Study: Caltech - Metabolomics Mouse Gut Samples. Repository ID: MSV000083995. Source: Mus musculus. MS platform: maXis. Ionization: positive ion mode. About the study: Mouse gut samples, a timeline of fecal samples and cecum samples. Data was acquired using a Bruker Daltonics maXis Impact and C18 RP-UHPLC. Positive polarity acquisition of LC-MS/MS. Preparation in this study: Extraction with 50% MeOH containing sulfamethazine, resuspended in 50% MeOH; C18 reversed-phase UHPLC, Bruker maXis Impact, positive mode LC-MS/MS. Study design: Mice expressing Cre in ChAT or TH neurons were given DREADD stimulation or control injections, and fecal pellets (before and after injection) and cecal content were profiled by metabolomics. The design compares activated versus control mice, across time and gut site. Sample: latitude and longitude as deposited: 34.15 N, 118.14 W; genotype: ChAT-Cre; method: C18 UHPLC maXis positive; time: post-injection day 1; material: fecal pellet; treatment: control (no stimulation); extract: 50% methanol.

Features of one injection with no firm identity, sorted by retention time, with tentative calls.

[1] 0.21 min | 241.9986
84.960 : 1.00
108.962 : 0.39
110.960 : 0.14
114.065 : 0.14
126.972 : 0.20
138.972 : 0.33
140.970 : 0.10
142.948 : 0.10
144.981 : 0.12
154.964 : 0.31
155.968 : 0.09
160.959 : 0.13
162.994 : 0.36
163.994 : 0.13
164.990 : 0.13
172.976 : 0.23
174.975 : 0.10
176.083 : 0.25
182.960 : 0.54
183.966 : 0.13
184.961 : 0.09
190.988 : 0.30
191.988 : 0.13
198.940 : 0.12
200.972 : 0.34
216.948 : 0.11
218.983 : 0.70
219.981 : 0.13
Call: Likely inorganic or metal-containing ion.

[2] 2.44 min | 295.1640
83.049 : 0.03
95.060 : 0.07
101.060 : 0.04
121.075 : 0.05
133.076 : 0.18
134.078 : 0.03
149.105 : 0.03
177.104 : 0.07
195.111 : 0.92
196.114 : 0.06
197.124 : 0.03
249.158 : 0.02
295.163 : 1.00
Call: Ion formula probably C15H23N2O4+.
Fragment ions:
95.060 C5H7N2+
121.075 C7H9N2+
133.076 C8H9N2+
195.111 C10H15N2O2+
295.163 C15H23N2O4+ (precursor)

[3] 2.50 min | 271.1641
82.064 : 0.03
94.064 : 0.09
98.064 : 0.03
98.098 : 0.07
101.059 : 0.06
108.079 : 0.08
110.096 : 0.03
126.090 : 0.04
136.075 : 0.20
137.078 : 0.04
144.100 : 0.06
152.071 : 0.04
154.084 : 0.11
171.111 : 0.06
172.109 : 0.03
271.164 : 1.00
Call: Ion C13H23N2O4+, likely [M+H]+ of C13H22N2O4; structure open. This scan alone may not settle the call.
Fragment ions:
82.064 C5H8N+
94.064 C6H8N+
101.059 C5H9O2+
108.079 C7H10N+
110.096 C7H12N+
126.090 C7H12NO+
136.075 C8H10NO+
171.111 C8H15N2O2+
271.164 C13H23N2O4+ (precursor)

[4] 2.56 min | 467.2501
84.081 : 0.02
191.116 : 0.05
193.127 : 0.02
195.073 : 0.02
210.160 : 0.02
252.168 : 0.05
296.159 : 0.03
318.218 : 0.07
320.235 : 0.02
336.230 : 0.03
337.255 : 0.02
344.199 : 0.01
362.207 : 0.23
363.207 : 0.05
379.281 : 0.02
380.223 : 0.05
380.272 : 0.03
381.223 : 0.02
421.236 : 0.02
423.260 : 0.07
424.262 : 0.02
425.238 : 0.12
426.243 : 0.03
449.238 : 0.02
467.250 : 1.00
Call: Ion formula probably C22H35N4O7+.
Possible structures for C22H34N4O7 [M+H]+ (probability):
CC(=O)NC(CCCCN=c1ccn(CCCCC(NC(C)=O)C(=O)O)c(C)c1O)C(=O)O, p=23%
something else, p=77%
Fragment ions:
191.116 C11H15N2O+
252.168 C13H22N3O2+
296.159 C14H22N3O4+
318.218 C20H30O3+•
336.230 C21H28N4+•
425.238 C20H33N4O6+
449.238 C22H33N4O6+
467.250 C22H35N4O7+ (precursor)

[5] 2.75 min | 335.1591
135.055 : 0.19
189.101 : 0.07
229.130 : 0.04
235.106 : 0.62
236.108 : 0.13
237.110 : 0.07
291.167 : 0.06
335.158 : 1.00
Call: Losses from the precursor: CO2 to 291.167, C6H10O4 to 189.101. Formula candidates: C17H23N2O5+, score 0.69. The first would be C17H22N2O5 as [M+H]+. If C17H23N2O5+: main product ions: 291.167 C16H23N2O3+, 235.106 C12H15N2O3+, 189.101 C11H13N2O+, 135.055 C7H7N2O+.

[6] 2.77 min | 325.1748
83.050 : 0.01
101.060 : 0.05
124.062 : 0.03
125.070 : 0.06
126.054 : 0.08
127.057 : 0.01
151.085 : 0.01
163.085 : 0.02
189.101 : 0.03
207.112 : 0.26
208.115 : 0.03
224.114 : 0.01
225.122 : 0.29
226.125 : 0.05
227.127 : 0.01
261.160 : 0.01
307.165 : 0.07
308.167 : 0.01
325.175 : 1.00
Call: Ion C16H25N2O5+, likely [M+H]+ of C16H24N2O5; structure open. This scan alone may not settle the call.
Possible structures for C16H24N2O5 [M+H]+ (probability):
Z-DAP(BOC)-OL, CC(C)(C)OC(=O)NCC(CO)NC(=O)OCc1ccccc1, p=9%
CC(C)(C)OC(=O)NC(CO)CNC(=O)OCc1ccccc1, p=6%
something else, p=85%
Fragment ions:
101.060 C5H9O2+
124.062 C6H8N2O+•
125.070 C6H9N2O+
126.054 C6H8NO2+
151.085 C8H11N2O+
163.085 C9H11N2O+
189.101 C11H13N2O+
207.112 C11H15N2O2+
225.122 C11H17N2O3+
307.165 C16H23N2O4+
325.175 C16H25N2O5+ (precursor)

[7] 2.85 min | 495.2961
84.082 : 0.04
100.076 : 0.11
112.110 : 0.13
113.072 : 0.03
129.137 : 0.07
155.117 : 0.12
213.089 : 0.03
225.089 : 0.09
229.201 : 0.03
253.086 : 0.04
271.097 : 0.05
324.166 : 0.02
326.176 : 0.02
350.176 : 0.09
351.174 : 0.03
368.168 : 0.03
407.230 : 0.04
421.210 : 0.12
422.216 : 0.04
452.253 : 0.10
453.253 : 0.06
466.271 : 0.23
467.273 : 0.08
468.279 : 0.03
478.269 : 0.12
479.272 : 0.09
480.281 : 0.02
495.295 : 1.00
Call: Ion C28H39N4O4+, likely [M+H]+ of C28H38N4O4; structure open. Class: Macrolactams.
Possible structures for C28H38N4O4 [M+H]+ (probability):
O=C1CC2NCCCNCCCCN(CCCN1)C(=O)CCc1ccc(O)c(c1)Oc1ccc2cc1 (in silico), p=18%
something else, p=82%
Fragment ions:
100.076 C5H10NO+
112.110 C7H14N+
129.137 C7H17N2+
155.117 C8H15N2O+
213.089 C14H13O2+
225.089 C15H13O2+
229.201 C11H25N4O+
253.086 C16H13O3+
324.166 C19H22N3O2+
350.176 C25H22N2+•
351.174 C26H23O+
407.230 C25H31N2O3+
421.210 C25H29N2O4+
452.253 C26H34N3O4+
478.269 C28H36N3O4+
479.272 C28H37N3O4+•
495.295 C28H39N4O4+ (precursor)

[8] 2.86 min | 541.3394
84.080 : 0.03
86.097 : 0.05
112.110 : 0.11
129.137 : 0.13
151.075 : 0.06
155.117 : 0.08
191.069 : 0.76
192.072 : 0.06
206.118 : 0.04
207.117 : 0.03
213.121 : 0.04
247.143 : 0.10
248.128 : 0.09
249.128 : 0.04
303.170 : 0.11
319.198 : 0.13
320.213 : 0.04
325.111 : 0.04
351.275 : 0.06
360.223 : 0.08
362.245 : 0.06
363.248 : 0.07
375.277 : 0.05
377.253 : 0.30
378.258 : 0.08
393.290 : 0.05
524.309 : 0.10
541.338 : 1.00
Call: Ion C30H45N4O5+, likely [M+H]+ of C30H44N4O5; structure open.
Fragment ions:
84.080 C5H10N+
129.137 C7H17N2+
151.075 C9H11O2+
155.117 C8H15N2O+
191.069 C11H11O3+
207.117 C16H15+
213.121 C10H17N2O3+
247.143 C14H19N2O2+
248.128 C14H18NO3+
319.198 C18H27N2O3+
360.223 C20H30N3O3+
362.245 C25H32NO+
375.277 C26H35N2+
377.253 C20H33N4O3+
524.309 C30H42N3O5+
541.338 C30H45N4O5+ (precursor)

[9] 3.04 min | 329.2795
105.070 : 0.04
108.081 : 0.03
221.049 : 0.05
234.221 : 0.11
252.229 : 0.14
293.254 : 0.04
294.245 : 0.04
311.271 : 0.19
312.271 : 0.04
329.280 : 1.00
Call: By mass alone: 108.081 C7H10N+, 105.070 C8H9+.

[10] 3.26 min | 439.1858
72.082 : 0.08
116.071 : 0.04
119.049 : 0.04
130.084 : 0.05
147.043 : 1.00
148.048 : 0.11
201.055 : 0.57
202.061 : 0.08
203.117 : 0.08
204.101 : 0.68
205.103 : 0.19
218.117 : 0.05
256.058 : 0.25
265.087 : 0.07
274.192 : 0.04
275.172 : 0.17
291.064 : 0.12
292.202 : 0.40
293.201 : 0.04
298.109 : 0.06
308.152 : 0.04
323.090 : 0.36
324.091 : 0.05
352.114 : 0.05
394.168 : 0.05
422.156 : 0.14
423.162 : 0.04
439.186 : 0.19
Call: Ion C24H27N2O6+, likely [M+H]+ of C24H26N2O6; structure open. This scan alone may not settle the call.
Fragment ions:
147.043 C9H7O2+
203.117 C12H15N2O+
204.101 C12H14NO2+
218.117 C13H16NO2+
256.058 C14H10NO4+
275.172 C16H23N2O2+
291.064 C18H11O4+
292.202 C21H26N+
323.090 C19H15O5+
352.114 C20H18NO5+
422.156 C24H24NO6+
439.186 C24H27N2O6+ (precursor)

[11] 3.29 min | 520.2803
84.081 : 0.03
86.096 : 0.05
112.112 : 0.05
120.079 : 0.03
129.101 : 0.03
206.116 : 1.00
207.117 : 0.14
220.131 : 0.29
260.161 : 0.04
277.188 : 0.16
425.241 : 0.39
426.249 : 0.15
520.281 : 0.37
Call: By mass alone: 112.112 C7H14N+, 86.096 C5H12N+. Formula candidates: C30H38N3O5+, score 0.28.

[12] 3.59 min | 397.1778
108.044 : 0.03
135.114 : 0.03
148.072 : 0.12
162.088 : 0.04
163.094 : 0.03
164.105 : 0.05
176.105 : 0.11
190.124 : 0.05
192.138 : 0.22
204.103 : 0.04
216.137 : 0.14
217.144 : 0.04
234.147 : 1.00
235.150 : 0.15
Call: Ion formula probably C19H29N2O5S+. Class: Carboxylic acids and derivatives.
Fragment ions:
164.105 C10H14NO+
176.105 C11H14NO+
190.124 C9H20NOS+
216.137 C14H18NO+
234.147 C14H20NO2+

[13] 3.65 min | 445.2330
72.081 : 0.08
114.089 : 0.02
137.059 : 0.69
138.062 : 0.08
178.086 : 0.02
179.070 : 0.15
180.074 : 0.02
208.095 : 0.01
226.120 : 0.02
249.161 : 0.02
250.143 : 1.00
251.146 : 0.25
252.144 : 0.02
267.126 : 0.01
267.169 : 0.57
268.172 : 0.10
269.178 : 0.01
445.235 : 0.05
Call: Tentatively JBIR-94, COc1cc(CCC(=O)NCCCCNC(=O)CCc2ccc(O)c(OC)c2)ccc1O (C24H32N2O6, [M+H]+). Class: Phenols.
Possible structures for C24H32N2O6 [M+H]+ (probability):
JBIR-94, COc1cc(CCC(=O)NCCCCNC(=O)CCc2ccc(O)c(OC)c2)ccc1O, p=67%
something else, p=33%
Fragment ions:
137.059 C8H9O2+
179.070 C10H11O3+
250.143 C14H20NO3+
267.169 C14H23N2O3+
445.235 C24H33N2O6+ (precursor)

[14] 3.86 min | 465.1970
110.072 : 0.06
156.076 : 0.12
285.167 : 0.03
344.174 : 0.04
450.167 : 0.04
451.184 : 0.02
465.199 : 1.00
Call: Ion formula C24H30N2NaO6+; adduct and structure open. This ion alone may not settle the call.

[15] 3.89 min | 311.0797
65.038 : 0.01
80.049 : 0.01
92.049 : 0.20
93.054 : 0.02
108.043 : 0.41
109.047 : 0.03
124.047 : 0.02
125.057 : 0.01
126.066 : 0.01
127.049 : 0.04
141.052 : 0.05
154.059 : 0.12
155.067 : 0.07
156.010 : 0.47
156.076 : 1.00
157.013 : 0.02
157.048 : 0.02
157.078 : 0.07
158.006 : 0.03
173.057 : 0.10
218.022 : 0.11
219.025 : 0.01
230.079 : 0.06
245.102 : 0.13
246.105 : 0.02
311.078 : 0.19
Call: Likely Sulfadimethoxine, COc1cc(NS(=O)(=O)c2ccc(N)cc2)nc(OC)n1 (C12H14N4O4S, [M+H]+).
Possible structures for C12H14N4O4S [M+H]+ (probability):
Sulfadimethoxine, COc1cc(NS(=O)(=O)c2ccc(N)cc2)nc(OC)n1, p=79%
sulphamoprine, COc1cc(OC)nc(NS(=O)(=O)c2ccc(N)cc2)n1, p=9%
Sulfadoxine, COc1ncnc(NS(=O)(=O)c2ccc(N)cc2)c1OC, p=5%
something else, p=7%
Fragment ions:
92.049 C6H6N+
108.043 C6H6NO+
154.059 C6H8N3O2+
156.010 C6H6NO2S+
156.076 C6H10N3O2+
218.022 C6H8N3O4S+
245.102 C12H13N4O2+
311.078 C12H15N4O4S+ (precursor)

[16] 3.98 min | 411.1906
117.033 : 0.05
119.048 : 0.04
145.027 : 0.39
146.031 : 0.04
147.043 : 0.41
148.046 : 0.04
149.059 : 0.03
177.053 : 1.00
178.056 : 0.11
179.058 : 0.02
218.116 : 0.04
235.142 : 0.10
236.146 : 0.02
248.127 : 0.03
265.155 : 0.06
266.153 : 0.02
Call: Likely COc1cc(C=CC(=O)NCCCCNC(=O)C=Cc2ccc(O)cc2)ccc1O (C23H26N2O5, [M+H]+).
Possible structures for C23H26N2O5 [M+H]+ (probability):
COc1cc(C=CC(=O)NCCCCNC(=O)C=Cc2ccc(O)cc2)ccc1O, p=72%
Coumaroyl feruloylputrescine, COc1cc(C=CC(=O)N(CCCCN)C(=O)C=Cc2ccc(O)cc2)ccc1O, p=4%
something else, p=24%
Fragment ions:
117.033 C8H5O+
119.048 C8H7O+
145.027 C9H5O2+
147.043 C9H7O2+ coumaroyl acylium
177.053 C10H9O3+ feruloyl acylium
218.116 C13H16NO2+
235.142 C13H19N2O2+

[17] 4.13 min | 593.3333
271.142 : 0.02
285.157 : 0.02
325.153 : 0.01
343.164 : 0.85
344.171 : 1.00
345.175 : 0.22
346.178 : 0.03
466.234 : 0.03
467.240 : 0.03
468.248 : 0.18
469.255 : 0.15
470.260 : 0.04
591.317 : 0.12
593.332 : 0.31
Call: Ion C33H45N4O6+, likely [M+H]+ of C33H44N4O6; structure open.
Possible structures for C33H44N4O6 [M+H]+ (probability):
CCC1=C(C)C(=O)NC1CC1=NC(=Cc2[nH]c(CC3NC(=O)C(CC)C3C)c(C)c2CCC(=O)O)C(CCC(=O)O)=C1C (in silico), p=12%
CCC=C(C)C(Cc1[nH]c(C=C2N=C(CC3NC(=O)C(C)=C3CC)C(C)=C2CCC(=O)O)c(CCC(=O)O)c1C)NC=O, p=4%
something else, p=84%
Fragment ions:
343.164 C19H23N2O4+
344.171 C22H22N3O+
469.255 C28H37O6+
593.332 C33H45N4O6+ (precursor)

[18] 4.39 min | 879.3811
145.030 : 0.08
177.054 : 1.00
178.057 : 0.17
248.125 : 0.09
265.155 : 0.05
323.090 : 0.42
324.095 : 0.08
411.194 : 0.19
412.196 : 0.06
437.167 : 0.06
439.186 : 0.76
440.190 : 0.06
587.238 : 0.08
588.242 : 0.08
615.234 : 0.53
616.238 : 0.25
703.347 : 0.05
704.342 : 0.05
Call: Ion C48H55N4O12+, likely [M+H]+ of C48H54N4O12; structure open.
Fragment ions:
177.054 C10H9O3+
437.167 C24H25N2O6+
615.234 C39H35O7+
704.342 C46H46N3O4+

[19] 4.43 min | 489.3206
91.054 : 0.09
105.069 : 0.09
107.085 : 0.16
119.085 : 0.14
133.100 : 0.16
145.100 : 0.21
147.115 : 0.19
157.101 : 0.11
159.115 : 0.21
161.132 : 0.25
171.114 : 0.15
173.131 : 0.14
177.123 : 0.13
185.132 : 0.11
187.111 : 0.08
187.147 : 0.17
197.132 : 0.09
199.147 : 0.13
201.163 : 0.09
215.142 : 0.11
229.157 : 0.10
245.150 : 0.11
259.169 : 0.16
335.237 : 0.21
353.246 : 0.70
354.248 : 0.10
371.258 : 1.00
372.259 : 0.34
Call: Ion C29H45O6+, likely [M+H]+ of C29H44O6; structure open. This scan alone may not settle the call.
Possible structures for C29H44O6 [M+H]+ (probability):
CC1(C)CCC2(C(=O)O)CCC3=C(CCC4C3(C)CCC3C4(C)CC(O)C(O)C3(C)C(=O)O)C2C1, p=23%
something else, p=77%
Fragment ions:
91.054 C7H7+
105.069 C8H9+
107.085 C8H11+
119.085 C9H11+
133.100 C10H13+
145.100 C11H13+
147.115 C11H15+
157.101 C12H13+
159.115 C12H15+
161.132 C12H17+
171.114 C13H15+
173.131 C13H17+
185.132 C14H17+
187.111 C13H15O+
187.147 C14H19+
197.132 C15H17+
199.147 C15H19+
201.163 C15H21+
215.142 C15H19O+
229.157 C16H21O+
353.246 C24H33O2+
